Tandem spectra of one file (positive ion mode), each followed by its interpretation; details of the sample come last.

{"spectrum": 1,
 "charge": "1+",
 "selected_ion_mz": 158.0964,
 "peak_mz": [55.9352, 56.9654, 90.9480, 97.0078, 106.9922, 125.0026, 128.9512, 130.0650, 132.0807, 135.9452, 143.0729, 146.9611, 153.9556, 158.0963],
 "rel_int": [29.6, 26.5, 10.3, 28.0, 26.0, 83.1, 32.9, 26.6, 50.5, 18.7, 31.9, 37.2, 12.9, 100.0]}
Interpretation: Tentative composition C11H12N+. Another ion of the same compound would help confirm this. Much of the strong signal is not assigned to this ion. Elutes at 1.0 min.

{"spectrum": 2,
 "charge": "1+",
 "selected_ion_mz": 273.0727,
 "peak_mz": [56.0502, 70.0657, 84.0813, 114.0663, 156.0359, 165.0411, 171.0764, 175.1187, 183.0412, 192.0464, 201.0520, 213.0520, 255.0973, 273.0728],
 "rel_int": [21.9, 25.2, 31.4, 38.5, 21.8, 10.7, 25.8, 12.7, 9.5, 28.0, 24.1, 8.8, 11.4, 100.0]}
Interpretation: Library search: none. No confident formula. Mass differences fit C2H4O2 to 213.0520. Low-mass fragments fit 171.0764 C7H11N2O3+, 165.0411 C6H5N4O2+, 114.0663 C4H8N3O+, 84.0813 C5H10N+, 70.0657 C4H8N+. Elutes at 0.3 min.

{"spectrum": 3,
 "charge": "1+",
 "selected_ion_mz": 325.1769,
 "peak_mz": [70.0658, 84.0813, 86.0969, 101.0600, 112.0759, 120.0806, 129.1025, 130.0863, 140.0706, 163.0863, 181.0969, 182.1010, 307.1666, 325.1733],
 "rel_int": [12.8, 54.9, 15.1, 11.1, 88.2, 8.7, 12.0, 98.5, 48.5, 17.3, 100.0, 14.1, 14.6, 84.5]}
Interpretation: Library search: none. No confident formula. Mass differences fit H2O to 307.1666. Low-mass fragments fit 140.0706 C7H10NO2+, 130.0863 C6H12NO2+, 129.1025 C6H13N2O+, 120.0806 C8H10N+, 112.0759 C6H10NO+, 101.0600 C5H9O2+, 86.0969 C5H12N+, 84.0813 C5H10N+. Elutes at 2.4 min.

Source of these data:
Sample origin: Rattus norvegicus
Instrument: Q Exactive
Latitude and longitude as deposited: 42.06 N, 87.67 W
Extract: methanol-water methanol-water (1:1)
Strain: Sprague Dawley
Method: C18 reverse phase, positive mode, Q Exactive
Time: time point 2
Material: feces
Treatment: prebiotic diet (GOS and polydextrose)
Title: ONR Primary - Stool and Plasma
